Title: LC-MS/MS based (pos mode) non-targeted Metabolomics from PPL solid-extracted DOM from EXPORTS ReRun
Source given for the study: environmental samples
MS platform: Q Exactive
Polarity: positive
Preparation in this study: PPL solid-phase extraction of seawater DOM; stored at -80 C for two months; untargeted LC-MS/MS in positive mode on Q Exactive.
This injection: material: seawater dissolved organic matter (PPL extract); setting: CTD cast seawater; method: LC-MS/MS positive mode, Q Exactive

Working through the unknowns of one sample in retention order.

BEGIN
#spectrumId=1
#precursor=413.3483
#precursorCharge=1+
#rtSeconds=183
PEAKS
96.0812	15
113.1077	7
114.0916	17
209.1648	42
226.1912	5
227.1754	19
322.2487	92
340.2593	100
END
Low-mass fragments fit 114.0916 C6H12NO+, 113.1077 C6H13N2+, 96.0812 C6H10N+.

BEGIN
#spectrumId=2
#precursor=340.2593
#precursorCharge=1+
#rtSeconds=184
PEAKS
69.0705	12 C5H9+
96.0812	50 C6H10N+
113.1076	26 C6H13N2+
114.0916	60 C6H12NO+
209.1648	86 C12H21N2O+
226.1914	11 C12H24N3O+
227.1754	35 C12H23N2O2+
228.1594	4 C12H22NO3+
322.2487	100
340.2593	71 C18H34N3O3+ (precursor)
END
Composition C18H34N3O3+; not identified further. Likely class: Lactams. Estimated probability 0.99.

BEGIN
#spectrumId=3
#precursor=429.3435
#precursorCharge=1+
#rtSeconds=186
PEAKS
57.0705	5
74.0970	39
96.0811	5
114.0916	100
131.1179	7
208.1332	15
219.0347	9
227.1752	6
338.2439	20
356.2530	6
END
Low-mass fragments fit 131.1179 C6H15N2O+, 114.0916 C6H12NO+, 96.0811 C6H10N+, 74.0970 C4H12N+. Candidate ion formulas, none certain: C22H45N4O4+ 0.12.

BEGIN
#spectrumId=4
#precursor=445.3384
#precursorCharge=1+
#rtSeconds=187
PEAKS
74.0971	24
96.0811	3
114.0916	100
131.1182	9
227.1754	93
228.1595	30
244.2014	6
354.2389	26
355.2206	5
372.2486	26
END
Low-mass fragments fit 131.1182 C6H15N2O+, 114.0916 C6H12NO+, 74.0971 C4H12N+. Candidate ion formulas, none certain: C22H45N4O5+ 0.15.

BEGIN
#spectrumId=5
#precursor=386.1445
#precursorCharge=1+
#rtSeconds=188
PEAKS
57.0706	9 C4H9+
74.0971	100
96.0811	5
114.0915	13
201.0904	4
227.1753	6
277.1052	4
303.3287	4
305.1020	5 C16H17O6+ (CH7NO3 lost)
351.1052	6
END
Ion formula probably C17H24NO9+. A better scan would help confirm this. Estimated probability 0.87.

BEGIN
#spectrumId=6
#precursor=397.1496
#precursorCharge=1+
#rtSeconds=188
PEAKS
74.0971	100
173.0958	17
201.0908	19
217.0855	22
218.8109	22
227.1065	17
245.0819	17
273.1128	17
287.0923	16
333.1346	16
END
Ion formula probably C19H25O9+.

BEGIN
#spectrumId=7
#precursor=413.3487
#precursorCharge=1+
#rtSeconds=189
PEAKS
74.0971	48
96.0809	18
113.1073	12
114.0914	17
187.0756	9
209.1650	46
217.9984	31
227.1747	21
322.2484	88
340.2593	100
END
Composition C22H45N4O3+; not identified further. A better scan would help confirm this.

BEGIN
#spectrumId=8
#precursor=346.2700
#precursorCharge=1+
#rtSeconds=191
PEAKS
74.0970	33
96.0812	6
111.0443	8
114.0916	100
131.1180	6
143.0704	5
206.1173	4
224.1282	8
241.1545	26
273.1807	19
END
Candidate ion formulas, none certain: C17H36N3O4+ 0.51. Assuming C17H36N3O4+: assigned ions: 143.0704 C7H11O3+, 131.1180 C6H15N2O+, 114.0916 C6H12NO+, 111.0443 C6H7O2+, 96.0812 C6H10N+, 74.0970 C4H12N+.

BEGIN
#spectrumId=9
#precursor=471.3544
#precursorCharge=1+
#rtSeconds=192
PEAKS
74.0970	17 C4H12N+ (*CCCCN)
96.0812	18 C6H10N+
100.0761	22 C5H10NO+
114.0916	43 C6H12NO+ (*C(=O)CCCCCN)
115.0756	19 C6H11O2+ (*CCCCCC(=O)O)
227.1755	25 C12H23N2O2+ (*C(=O)CCCCCNC(=O)CCCCCN)
228.1594	46 C12H22NO3+ (*CCCCCC(=O)NCCCCCC(=O)O)
245.1859	24 C12H25N2O3+ (*NCCCCCC(=O)NCCCCCC(=O)O)
358.2699	32
471.3542	100 C24H47N4O5+ (precursor)
END
[M+H]+ of C24H46N4O5, probably NCCCCCC(=O)NCCCCCC(=O)NCCCCCC(=O)NCCCCCC(=O)O. Likely class: Fatty Acyls. Estimated probability 0.75.
Chance of each structure for C24H46N4O5 [M+H]+: NCCCCCC(=O)NCCCCCC(=O)NCCCCCC(=O)NCCCCCC(=O)O: 75%; something else: 25%

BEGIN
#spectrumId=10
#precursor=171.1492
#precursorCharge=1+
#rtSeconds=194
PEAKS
55.0550	12 C4H7+
72.0450	93 C3H6NO+ (C6H13N lost)
83.0861	24 C6H11+ (C3H8N2O lost)
89.0714	100 C3H9N2O+ (C6H10 lost)
97.0651	10 C6H9O+ (C3H10N2 lost)
111.0442	9
128.0625	7
143.0851	14
156.0932	14
171.1493	88 C9H19N2O+ (precursor)
END
Ion C9H19N2O+, likely [M+H]+ of C9H18N2O; structure open. Estimated probability 0.89.
Chance of each structure for C9H18N2O [M+H]+: 3-Cyclohexyl-1,1-dimethylurea, CN(C)C(=O)NC1CCCCC1: 48%; something else: 52%

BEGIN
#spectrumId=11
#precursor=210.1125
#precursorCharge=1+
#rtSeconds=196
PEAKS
69.0706	57 C5H9+
96.0450	34 C5H6NO+
134.0968	12 C9H12N+ (C2H4O3 lost)
150.0912	10 C9H12NO+ (C2H4O2 lost)
164.1070	22 C10H14NO+ (CH2O2 lost)
178.0869	6 C10H12NO2+ (CH4O lost)
182.1174	10 C10H16NO2+ (CO lost)
192.1020	100 C11H14NO2+ (H2O lost)
192.1371	14
210.1117	39 C11H16NO3+ (precursor)
END
Ion C11H16NO3+, likely [M+H]+ of C11H15NO3; structure open. Estimated probability 0.84.
Chance of each structure for C11H15NO3 [M+H]+: 6-(2-oxo-1-pyridinyl)hexanoic acid, O=C(O)CCCCCn1ccccc1=O: 8%; 6-(2-methylidene-5-oxopyrrol-1-yl)hexanoic acid, C=C1C=CC(=O)N1CCCCCC(=O)O: 5%; something else: 87%

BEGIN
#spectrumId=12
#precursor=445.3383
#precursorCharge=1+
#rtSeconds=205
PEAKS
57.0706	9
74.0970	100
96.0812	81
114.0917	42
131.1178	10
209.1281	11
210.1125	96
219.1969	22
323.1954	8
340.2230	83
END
Low-mass fragments fit 114.0917 C6H12NO+, 96.0812 C6H10N+, 74.0970 C4H12N+.

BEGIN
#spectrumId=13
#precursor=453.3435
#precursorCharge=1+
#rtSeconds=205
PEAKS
74.0970	61 C4H12N+
96.0810	40 C6H10N+
114.0915	100 C6H12NO+
209.1649	53 C12H21N2O+
220.8055	16
227.1750	16
228.1597	19 C12H22NO3+
322.2476	35
435.3311	15
453.3434	57 C24H45N4O4+ (precursor)
END
Ion formula probably C24H45N4O4+. Estimated probability 0.79.

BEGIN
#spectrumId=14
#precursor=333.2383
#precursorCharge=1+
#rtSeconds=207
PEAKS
57.0706	10 C4H9+
74.0971	100 C4H12N+
100.0761	99 C5H10NO+
111.0443	5 C6H7O2+
115.0759	7 C6H11O2+
192.1017	15
210.1121	12
228.1228	6
242.1386	13
260.1495	18 C12H22NO5+ (C4H11N lost)
END
Ion formula probably C16H33N2O5+. Estimated probability 0.67.

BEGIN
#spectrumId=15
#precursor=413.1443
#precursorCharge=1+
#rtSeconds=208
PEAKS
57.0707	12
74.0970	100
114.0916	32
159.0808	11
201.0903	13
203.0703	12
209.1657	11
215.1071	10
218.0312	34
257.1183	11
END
Composition C19H25O10+; not identified further. A better scan would help confirm this. Much of the strong signal is not assigned to this ion.

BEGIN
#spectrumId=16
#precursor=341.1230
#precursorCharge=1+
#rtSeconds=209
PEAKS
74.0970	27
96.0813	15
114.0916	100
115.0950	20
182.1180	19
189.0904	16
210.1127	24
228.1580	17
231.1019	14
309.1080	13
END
Ion formula probably C16H21O8+. A better scan would help confirm this. Much of the strong signal is not assigned to this ion.

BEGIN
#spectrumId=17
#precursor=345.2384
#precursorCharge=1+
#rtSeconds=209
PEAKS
57.0706	10 C4H9+
74.0971	100 C4H12N+
112.0759	5 C6H10NO+
114.0918	9 C6H12NO+
185.0953	4
201.0902	4
240.1235	16
253.1225	5
272.1493	10 C13H22NO5+ (C4H11N lost)
299.1268	6
END
Ion formula probably C17H33N2O5+. Estimated probability 0.55.
Chance of each structure for C17H32N2O5 [M+H]+: CC(C)(C)OC(=O)NCCCCCC(=O)NCCCCCC(=O)O: 12%; something else: 88%

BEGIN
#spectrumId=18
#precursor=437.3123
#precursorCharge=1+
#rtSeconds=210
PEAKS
74.0970	42 C4H12N+
114.0917	83 C6H12NO+
131.1175	13 C6H15N2O+
152.1070	74 C9H14NO+
176.1069	24 C11H14NO+
194.1177	100 C11H16NO2+
227.1758	30 C12H23N2O2+
228.1588	15
244.2013	15
437.3109	22 C23H41N4O4+ (precursor)
END
Ion C23H41N4O4+, likely [M+H]+ of C23H40N4O4; structure open. Estimated probability 0.72.

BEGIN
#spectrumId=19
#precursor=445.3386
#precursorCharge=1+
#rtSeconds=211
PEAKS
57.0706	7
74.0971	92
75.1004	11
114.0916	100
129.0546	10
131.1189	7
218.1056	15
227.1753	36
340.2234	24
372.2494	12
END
Low-mass fragments fit 129.0546 C6H9O3+, 114.0916 C6H12NO+, 74.0971 C4H12N+.

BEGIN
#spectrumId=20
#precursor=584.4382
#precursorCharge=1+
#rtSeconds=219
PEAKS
74.0970	40 C4H12N+ (*CCCCN)
96.0810	17 C6H10N+
100.0759	15 C5H10NO+
114.0916	48 C6H12NO+ (*C(=O)CCCCCN)
209.1649	24 C12H21N2O+
227.1759	23 C12H23N2O2+ (*C(=O)CCCCCNC(=O)CCCCCN)
228.1596	27 C12H22NO3+ (*CCCCCC(=O)NCCCCCC(=O)O)
322.2479	14
471.3545	26 C24H47N4O5+ (*NCCCCCC(=O)NCCCCCC(=O)NCCCCCC(=O)NCCCCCC(=O)O)
584.4387	100 C30H58N5O6+ (precursor)
END
[M+H]+ of C30H57N5O6, probably NCCCCCC(=O)NCCCCCC(=O)NCCCCCC(=O)NCCCCCC(=O)NCCCCCC(=O)O. Likely class: Fatty Acyls. Estimated probability 0.77.
Chance of each structure for C30H57N5O6 [M+H]+: NCCCCCC(=O)NCCCCCC(=O)NCCCCCC(=O)NCCCCCC(=O)NCCCCCC(=O)O: 77%; something else: 23%

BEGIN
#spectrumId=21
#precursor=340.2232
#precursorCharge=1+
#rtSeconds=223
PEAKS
74.0971	13 C4H12N+
96.0812	12 C6H10N+
114.0556	6 C5H8NO2+
114.0917	100 C6H12NO+
131.1181	11 C6H15N2O+
209.1647	4 C12H21N2O+
210.1131	5 C11H16NO3+
262.1080	4
322.1265	4
340.2194	6
END
Ion C17H30N3O4+, likely [M+H]+ of C17H29N3O4; structure open. Estimated probability 0.85.

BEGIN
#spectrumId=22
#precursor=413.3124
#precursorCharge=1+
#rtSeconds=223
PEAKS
57.0705	9 C4H9+
74.0971	100 C4H12N+
96.0809	10 C6H10N+
114.0918	91 C6H12NO+
201.0904	9
221.1351	10
243.1022	10
271.0963	10
289.1069	10
340.2216	19
END
Ion formula probably C21H41N4O4+. Another ion of the same compound would help confirm this. Estimated probability 0.60.

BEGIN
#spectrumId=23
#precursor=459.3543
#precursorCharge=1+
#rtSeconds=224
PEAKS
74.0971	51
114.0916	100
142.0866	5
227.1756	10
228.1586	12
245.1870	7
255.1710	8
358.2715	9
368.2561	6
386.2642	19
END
Low-mass fragments fit 142.0866 C7H12NO2+, 114.0916 C6H12NO+, 74.0971 C4H12N+. Candidate ion formulas, none certain: C23H47N4O5+ 0.21.

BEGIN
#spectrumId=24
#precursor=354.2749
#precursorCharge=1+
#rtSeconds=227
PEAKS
69.0705	6 C5H9+
96.0812	15 C6H10N+
97.0653	1 C6H9O+
113.1077	1
114.0916	31 C6H12NO+
129.0912	4 C7H13O2+
146.1177	7 C7H16NO2+
241.1910	2 C13H25N2O2+
242.1750	12 C13H24NO3+
354.2749	100 C19H36N3O3+ (precursor)
END
Ion formula probably C19H36N3O3+. Estimated probability 0.62.

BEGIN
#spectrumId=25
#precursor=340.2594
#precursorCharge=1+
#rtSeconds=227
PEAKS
69.0705	21 C5H9+
96.0812	86 C6H10N+
113.1076	33 C6H13N2+
114.0916	100 C6H12NO+
209.1648	85 C12H21N2O+
226.1914	10 C12H24N3O+
227.1753	48 C12H23N2O2+
228.1593	8 C12H22NO3+
322.2487	53
340.2594	97 C18H34N3O3+ (precursor)
END
[M+H]+ of C18H33N3O3, probably O=C1CCCCCNC(=O)CCCCCNC(=O)CCCCCN1. Likely class: Lactams. Estimated probability 0.75.
Chance of each structure for C18H33N3O3 [M+H]+: O=C1CCCCCNC(=O)CCCCCNC(=O)CCCCCN1: 75%; something else: 25%

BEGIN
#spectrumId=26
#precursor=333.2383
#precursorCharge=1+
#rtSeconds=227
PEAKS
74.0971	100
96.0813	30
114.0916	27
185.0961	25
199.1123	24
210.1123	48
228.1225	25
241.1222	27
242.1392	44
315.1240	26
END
Low-mass fragments fit 114.0916 C6H12NO+, 96.0813 C6H10N+, 74.0971 C4H12N+.

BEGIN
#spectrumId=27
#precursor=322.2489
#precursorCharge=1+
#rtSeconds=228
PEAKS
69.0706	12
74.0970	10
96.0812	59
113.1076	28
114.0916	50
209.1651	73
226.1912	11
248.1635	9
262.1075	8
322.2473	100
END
Candidate ion formulas, none certain: C18H32N3O2+ 0.63. Assuming C18H32N3O2+: main product ions: 226.1912 C12H24N3O+, 209.1651 C12H21N2O+, 114.0916 C6H12NO+, 113.1076 C6H13N2+, 96.0812 C6H10N+, 74.0970 C4H12N+, 69.0706 C5H9+.

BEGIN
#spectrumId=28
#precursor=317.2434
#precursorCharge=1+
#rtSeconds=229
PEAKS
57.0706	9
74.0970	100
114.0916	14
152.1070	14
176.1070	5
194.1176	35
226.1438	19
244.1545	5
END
Candidate ion formulas, none certain: C16H33N2O4+ 0.52. Top candidate: [M+H]+ of C16H32N2O4. Assuming C16H33N2O4+: main product ions: 244.1545 C12H22NO4+, 152.1070 C9H14NO+, 114.0916 C6H12NO+, 74.0970 C4H12N+, 57.0706 C4H9+.

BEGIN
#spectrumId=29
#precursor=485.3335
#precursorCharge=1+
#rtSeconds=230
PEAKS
74.0971	63 C4H12N+
96.0809	16 C6H10N+
114.0916	100 C6H12NO+
209.1647	12 C12H21N2O+
217.8720	16
227.1751	10
228.1596	53 C12H22NO3+
242.1742	9
245.1867	9 C12H25N2O3+
341.2434	48
END
Ion C24H45N4O6+, likely [M+H]+ of C24H44N4O6; structure open. Likely class: Fatty Acyls. Estimated probability 0.89.
Chance of each structure for C24H44N4O6 [M+H]+: NC(=O)CCCCC(=O)NCCCCCC(=O)NCCCCCC(=O)NCCCCCC(=O)O (in silico): 10%; something else: 90%

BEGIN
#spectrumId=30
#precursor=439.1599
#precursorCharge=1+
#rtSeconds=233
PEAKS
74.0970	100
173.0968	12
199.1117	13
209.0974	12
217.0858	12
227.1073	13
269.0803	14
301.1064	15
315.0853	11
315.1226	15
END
Ion formula probably C21H27O10+.

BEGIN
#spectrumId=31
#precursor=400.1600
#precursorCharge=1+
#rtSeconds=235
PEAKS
57.0706	8 C4H9+
74.0970	100 C4H12N+
114.0919	20 C6H12NO+
218.9011	16
291.1234	5 C16H19O5+
301.1062	5
319.1169	7
347.1096	5
350.1245	6 C17H20NO7+ (CH6O2 lost)
365.1217	9
END
Ion formula probably C18H26NO9+. Estimated probability 0.73.

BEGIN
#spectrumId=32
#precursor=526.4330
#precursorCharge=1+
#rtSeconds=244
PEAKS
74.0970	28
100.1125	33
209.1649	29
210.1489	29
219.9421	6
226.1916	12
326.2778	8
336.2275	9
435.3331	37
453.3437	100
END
Low-mass fragments fit 100.1125 C6H14N+, 74.0970 C4H12N+.

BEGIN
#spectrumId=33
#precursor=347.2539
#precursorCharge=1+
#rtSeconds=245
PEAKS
57.0706	9 C4H9+
74.0970	92 C4H12N+
111.0444	6 C6H7O2+
114.0916	100 C6H12NO+
115.0755	2
132.1018	3
143.0703	3
214.1437	3
242.1386	7
274.1648	11 C13H24NO5+ (C4H11N lost)
END
Ion formula probably C17H35N2O5+. Estimated probability 0.59.

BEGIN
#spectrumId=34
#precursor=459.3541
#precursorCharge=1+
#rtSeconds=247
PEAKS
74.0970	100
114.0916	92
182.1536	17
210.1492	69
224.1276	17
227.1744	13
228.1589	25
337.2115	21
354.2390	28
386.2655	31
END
Low-mass fragments fit 114.0916 C6H12NO+, 74.0970 C4H12N+. Candidate ion formulas, none certain: C23H47N4O5+ 0.11.
